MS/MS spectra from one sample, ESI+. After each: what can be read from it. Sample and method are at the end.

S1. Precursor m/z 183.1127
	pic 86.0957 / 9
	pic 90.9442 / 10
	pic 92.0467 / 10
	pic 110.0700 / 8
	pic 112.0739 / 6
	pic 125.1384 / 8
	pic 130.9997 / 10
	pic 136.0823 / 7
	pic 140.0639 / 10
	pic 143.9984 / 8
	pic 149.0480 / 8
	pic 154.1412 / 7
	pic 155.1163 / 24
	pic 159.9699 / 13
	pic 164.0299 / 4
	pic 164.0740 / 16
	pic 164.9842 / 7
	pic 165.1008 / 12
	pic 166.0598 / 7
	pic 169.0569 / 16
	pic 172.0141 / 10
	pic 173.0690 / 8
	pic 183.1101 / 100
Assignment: Ion formula probably C9H15N2O2+. This scan alone may not settle the call. RT = 4.2 min

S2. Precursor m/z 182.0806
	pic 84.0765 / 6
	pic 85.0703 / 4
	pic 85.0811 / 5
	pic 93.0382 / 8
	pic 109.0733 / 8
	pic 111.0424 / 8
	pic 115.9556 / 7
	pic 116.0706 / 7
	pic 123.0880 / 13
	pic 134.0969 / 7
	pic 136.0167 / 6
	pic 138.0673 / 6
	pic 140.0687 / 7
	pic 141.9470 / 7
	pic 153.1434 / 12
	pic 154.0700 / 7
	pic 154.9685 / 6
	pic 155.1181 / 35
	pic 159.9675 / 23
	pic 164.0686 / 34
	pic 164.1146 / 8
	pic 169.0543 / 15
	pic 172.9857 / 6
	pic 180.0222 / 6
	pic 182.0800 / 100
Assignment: Ion formula probably C9H12NO3+. This scan alone may not settle the call. RT = 4.2 min

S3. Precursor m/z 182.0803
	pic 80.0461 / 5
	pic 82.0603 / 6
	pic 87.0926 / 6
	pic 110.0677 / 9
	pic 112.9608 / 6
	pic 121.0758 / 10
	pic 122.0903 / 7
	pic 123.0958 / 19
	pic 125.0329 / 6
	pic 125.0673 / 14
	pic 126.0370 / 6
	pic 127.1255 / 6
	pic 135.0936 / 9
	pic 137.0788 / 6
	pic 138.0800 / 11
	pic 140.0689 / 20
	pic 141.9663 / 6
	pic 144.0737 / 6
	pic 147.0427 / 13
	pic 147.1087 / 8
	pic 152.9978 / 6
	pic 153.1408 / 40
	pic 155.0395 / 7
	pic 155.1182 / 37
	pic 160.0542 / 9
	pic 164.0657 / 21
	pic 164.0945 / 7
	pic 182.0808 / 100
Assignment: Ion formula probably C9H12NO3+. This scan alone may not settle the call. RT = 4.2 min

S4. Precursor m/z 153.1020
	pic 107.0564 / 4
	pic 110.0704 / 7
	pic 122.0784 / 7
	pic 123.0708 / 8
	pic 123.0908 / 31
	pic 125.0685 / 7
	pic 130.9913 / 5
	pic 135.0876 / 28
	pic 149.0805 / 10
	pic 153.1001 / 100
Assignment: Composition C8H13N2O+; not identified further. This scan alone may not settle the call. RT = 4.2 min

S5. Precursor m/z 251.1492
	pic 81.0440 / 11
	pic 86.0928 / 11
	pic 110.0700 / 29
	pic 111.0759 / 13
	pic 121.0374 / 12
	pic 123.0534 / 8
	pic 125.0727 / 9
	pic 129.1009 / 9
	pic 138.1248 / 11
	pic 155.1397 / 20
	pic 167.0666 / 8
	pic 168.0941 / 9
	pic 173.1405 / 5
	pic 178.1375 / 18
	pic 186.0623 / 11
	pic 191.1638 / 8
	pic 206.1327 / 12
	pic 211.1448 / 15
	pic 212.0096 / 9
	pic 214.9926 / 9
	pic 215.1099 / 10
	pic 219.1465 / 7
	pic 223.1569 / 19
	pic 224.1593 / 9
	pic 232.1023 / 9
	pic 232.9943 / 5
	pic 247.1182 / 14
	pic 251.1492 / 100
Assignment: Ion formula probably C12H19N4O2+. This scan alone may not settle the call. RT = 4.2 min

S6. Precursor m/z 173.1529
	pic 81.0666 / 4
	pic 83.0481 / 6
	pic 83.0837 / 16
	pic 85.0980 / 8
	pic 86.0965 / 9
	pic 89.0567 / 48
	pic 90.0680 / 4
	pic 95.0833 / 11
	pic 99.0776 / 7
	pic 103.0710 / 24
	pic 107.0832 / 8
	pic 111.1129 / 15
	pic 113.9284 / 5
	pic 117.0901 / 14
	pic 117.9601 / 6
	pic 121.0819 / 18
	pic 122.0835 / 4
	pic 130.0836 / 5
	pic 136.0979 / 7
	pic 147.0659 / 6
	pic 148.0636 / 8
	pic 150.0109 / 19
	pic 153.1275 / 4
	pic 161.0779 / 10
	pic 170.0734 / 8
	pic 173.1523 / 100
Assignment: Neutral losses: C4H8 to 117.0901. Small ions: 83.0837 C6H11+. RT = 4.2 min

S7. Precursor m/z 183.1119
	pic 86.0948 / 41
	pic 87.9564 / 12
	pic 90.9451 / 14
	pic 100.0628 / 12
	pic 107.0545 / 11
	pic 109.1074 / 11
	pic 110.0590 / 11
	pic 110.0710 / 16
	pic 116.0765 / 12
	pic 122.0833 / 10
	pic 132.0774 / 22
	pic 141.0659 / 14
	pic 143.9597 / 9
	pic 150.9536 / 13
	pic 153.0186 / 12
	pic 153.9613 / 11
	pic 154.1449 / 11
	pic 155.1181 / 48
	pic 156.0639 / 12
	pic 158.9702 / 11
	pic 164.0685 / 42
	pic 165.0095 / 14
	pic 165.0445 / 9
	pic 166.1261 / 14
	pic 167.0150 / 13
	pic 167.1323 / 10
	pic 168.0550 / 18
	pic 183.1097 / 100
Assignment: Ion formula probably C9H15N2O2+. This scan alone may not settle the call. RT = 4.3 min

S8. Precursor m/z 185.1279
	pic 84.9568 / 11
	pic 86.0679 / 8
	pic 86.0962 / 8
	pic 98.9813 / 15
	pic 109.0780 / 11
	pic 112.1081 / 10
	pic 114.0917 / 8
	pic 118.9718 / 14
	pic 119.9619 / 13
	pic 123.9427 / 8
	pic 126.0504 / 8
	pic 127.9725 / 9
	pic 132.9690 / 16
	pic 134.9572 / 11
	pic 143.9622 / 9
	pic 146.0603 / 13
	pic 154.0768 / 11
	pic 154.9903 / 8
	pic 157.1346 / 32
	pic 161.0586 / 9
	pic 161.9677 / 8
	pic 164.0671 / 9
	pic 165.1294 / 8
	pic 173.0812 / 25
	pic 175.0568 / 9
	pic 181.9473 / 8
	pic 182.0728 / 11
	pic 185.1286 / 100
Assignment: Ion formula probably C9H17N2O2+. This scan alone may not settle the call. RT = 4.3 min

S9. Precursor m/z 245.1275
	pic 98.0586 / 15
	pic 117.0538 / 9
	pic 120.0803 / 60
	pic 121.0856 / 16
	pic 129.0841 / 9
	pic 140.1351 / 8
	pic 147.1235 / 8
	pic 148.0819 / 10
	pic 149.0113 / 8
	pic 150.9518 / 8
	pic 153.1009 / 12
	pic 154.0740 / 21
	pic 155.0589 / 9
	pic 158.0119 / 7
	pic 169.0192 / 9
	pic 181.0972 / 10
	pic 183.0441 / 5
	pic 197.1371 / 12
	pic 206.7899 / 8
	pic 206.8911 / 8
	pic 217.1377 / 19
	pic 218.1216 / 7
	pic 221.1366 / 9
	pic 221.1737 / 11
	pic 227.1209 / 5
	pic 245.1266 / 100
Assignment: Ion formula probably C14H17N2O2+. RT = 4.4 min

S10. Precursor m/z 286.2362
	pic 80.9424 / 4
	pic 81.0675 / 7
	pic 85.1021 / 7 "C6H13+"
	pic 86.0956 / 52 "C5H12N+"
	pic 87.0991 / 17
	pic 106.0509 / 3
	pic 110.0715 / 9
	pic 127.0480 / 3
	pic 132.1010 / 100 "C6H14NO2+"
	pic 133.1038 / 13
	pic 134.1096 / 3
	pic 142.9914 / 4
	pic 154.0636 / 3
	pic 155.1425 / 8 "C10H19O+"
	pic 167.0146 / 8
	pic 171.1102 / 3
	pic 207.0757 / 6
	pic 223.1460 / 3
	pic 226.1134 / 3
	pic 227.0716 / 3
	pic 230.9442 / 3
	pic 240.2342 / 3
	pic 243.1321 / 3
	pic 251.1362 / 3
	pic 256.9498 / 4
	pic 257.1075 / 3
	pic 273.1711 / 6
	pic 274.2096 / 4
Assignment: Likely formula C16H31NO3 ([M+H]+, ion C16H32NO3+). This scan alone may not settle the call. Estimated probability 0.84. RT = 4.4 min.
Candidates for C16H31NO3 [M+H]+, with the chance of each: Leu-C10:0, CCCCCCCCCC(=O)NC(CC(C)C)C(=O)O (17%) | 2-(decanoylamino)-3-methylpentanoic acid, CCCCCCCCCC(=O)NC(C(=O)O)C(C)CC (in silico) (3%) | something else (80%)

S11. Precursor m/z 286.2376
	pic 81.0696 / 6 "C6H9+"
	pic 86.0951 / 59 "C5H12N+"
	pic 87.0975 / 2
	pic 116.0691 / 3
	pic 132.1011 / 100 "C6H14NO2+"
	pic 133.1051 / 7
	pic 155.1417 / 15 "C10H19O+"
	pic 240.2325 / 4 "C15H30NO+ (loss of CH2O2)"
	pic 243.1322 / 2
Assignment: [M+H]+ of C16H31NO3; a weak lead is 2-(decanoylamino)hexanoic acid, CCCCCCCCCC(=O)NC(CCCC)C(=O)O or something close to it. Likely class: Carboxylic acids and derivatives. Estimated probability 0.51. RT = 4.4 min.
Candidates for C16H31NO3 [M+H]+, with the chance of each: Leu-C10:0, CCCCCCCCCC(=O)NC(CC(C)C)C(=O)O (30%) | 2-(decanoylamino)hexanoic acid, CCCCCCCCCC(=O)NC(CCCC)C(=O)O (4%) | 2-(decanoylamino)-3-methylpentanoic acid, CCCCCCCCCC(=O)NC(C(=O)O)C(C)CC (in silico) (3%) | something else (63%)

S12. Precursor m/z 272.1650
	pic 79.0523 / 7 "C6H7+"
	pic 114.1040 / 8
	pic 116.0503 / 4 "C8H6N+"
	pic 129.0949 / 4
	pic 130.0703 / 7
	pic 132.0583 / 7
	pic 134.1082 / 5
	pic 154.0875 / 4
	pic 156.0815 / 33 "C11H10N+"
	pic 157.0870 / 34
	pic 158.0985 / 12
	pic 159.0981 / 11
	pic 169.0907 / 5
	pic 170.0956 / 30 "C12H12N+"
	pic 170.9660 / 4
	pic 174.1034 / 4
	pic 182.9978 / 5
	pic 184.9396 / 4
	pic 198.0281 / 8
	pic 203.1353 / 10
	pic 211.1456 / 6 "C16H19+ (loss of CH3NO2)"
	pic 226.1594 / 11 "C16H20N+ (loss of CH2O2)"
	pic 233.1299 / 4
	pic 245.7997 / 6
	pic 254.7674 / 8
	pic 257.1434 / 6
	pic 264.1535 / 6
	pic 272.1632 / 100 "precursor"
Assignment: Likely formula C17H21NO2 ([M+H]+, ion C17H22NO2+). Estimated probability 0.88. RT = 4.4 min

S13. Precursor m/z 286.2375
	pic 81.0685 / 7 "C6H9+"
	pic 85.1002 / 22 "C6H13+"
	pic 86.0959 / 100 "C5H12N+"
	pic 95.0808 / 10
	pic 110.0661 / 6
	pic 110.9729 / 6
	pic 116.0673 / 24
	pic 125.0872 / 8
	pic 128.0246 / 7
	pic 132.1010 / 76 "C6H14NO2+"
	pic 137.0106 / 7
	pic 149.0131 / 7
	pic 155.1405 / 8 "C10H19O+"
	pic 159.0294 / 7
	pic 162.0034 / 7
	pic 183.0554 / 6
	pic 199.1181 / 7
	pic 211.1441 / 16
	pic 217.0119 / 7
	pic 223.1538 / 8
	pic 227.0139 / 6
	pic 233.1875 / 6 "C16H25O+ (loss of 2 H2O + NH3)"
	pic 242.1258 / 9
	pic 246.1519 / 13
	pic 257.0779 / 8
	pic 265.2589 / 8
	pic 278.7447 / 6
	pic 280.1497 / 6
Assignment: [M+H]+ of C16H31NO3; a weak lead is Leu-C10:0, CCCCCCCCCC(=O)NC(CC(C)C)C(=O)O or something close to it. Likely class: Carboxylic acids and derivatives. Estimated probability 0.58. RT = 4.5 min.
Candidates for C16H31NO3 [M+H]+, with the chance of each: Leu-C10:0, CCCCCCCCCC(=O)NC(CC(C)C)C(=O)O (22%) | 2-(decanoylamino)hexanoic acid, CCCCCCCCCC(=O)NC(CCCC)C(=O)O (14%) | 2-(decanoylamino)-3-methylpentanoic acid, CCCCCCCCCC(=O)NC(C(=O)O)C(C)CC (in silico) (4%) | something else (60%)

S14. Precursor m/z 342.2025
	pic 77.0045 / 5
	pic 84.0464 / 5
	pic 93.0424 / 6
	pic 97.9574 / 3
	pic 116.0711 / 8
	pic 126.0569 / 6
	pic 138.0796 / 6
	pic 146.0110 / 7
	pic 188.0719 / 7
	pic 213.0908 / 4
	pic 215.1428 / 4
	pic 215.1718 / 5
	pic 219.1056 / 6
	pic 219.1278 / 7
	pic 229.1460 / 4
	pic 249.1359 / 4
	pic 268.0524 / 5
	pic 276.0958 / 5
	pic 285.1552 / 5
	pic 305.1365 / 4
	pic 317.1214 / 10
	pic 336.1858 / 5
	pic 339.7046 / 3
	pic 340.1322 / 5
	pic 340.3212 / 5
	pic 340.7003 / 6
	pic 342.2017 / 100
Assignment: Composition C19H29NNaO3+; not identified further. This ion alone may not settle the call. RT = 4.5 min

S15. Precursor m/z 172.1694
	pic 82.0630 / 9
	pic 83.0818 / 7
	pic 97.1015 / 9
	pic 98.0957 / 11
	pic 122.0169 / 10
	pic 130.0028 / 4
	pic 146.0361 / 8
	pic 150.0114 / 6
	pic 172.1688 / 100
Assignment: Likely formula C10H21NO ([M+H]+, ion C10H22NO+). RT = 4.5 min

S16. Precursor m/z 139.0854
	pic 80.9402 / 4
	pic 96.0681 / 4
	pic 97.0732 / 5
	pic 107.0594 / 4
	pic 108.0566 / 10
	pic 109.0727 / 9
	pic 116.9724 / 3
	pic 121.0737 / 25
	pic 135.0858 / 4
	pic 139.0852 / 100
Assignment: Ion formula probably C7H11N2O+. This scan alone may not settle the call. RT = 4.5 min

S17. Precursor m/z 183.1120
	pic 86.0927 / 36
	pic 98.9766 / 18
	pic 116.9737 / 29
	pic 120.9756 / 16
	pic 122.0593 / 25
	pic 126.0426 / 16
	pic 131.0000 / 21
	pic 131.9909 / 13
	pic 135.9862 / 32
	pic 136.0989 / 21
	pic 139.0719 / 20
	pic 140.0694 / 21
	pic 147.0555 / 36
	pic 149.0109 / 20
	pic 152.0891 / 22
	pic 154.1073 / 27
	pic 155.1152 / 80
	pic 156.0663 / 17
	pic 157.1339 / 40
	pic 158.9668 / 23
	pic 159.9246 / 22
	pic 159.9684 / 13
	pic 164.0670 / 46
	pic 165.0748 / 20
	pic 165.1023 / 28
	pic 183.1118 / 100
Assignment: Ion formula probably C9H15N2O2+. This scan alone may not settle the call. RT = 4.5 min

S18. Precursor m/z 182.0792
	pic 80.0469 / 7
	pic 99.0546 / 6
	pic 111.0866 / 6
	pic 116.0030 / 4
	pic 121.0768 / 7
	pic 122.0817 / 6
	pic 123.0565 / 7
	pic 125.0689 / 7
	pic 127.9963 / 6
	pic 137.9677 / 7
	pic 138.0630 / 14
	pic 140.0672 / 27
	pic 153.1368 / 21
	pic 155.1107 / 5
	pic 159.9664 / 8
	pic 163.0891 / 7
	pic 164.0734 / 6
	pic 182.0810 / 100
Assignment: Ion formula probably C9H12NO3+. This scan alone may not settle the call. RT = 4.5 min

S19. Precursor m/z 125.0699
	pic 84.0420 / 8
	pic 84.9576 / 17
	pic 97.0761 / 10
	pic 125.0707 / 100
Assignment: Ion formula probably C6H9N2O+. RT = 4.5 min

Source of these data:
Species named by the depositors: Escherichia coli
MS platform: maXis 4G
Material: culture supernatant
Extract: solid-phase extraction, methanol eluate
Medium: tryptic soy broth
Data set: AMG Bloom Attack
Keywords: bacteria, cultures, bloom
